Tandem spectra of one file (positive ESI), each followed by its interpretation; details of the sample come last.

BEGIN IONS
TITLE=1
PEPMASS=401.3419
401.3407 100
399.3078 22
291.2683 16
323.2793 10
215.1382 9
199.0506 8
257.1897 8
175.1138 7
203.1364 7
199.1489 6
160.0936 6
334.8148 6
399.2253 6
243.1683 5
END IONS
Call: Ion formula probably C27H45O2+. It comes off at 8.0 min.

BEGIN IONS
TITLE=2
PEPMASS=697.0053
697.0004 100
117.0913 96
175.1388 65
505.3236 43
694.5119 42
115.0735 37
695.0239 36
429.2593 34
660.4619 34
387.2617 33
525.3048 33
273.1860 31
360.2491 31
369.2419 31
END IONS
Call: Low-mass fragments fit 117.0913 C6H13O2+. It comes off at 8.0 min.

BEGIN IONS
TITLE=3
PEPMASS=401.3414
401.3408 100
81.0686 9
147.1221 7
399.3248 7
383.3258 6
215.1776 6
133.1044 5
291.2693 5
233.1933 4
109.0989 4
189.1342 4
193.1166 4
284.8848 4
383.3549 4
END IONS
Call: Ion formula probably C27H45O2+. It comes off at 8.0 min.

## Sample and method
Organism: Homo sapiens
Acquired on: maXis
Material: feces
Dataset: Danone fermentation study
Keywords: fecal, fermentation, fermented foods
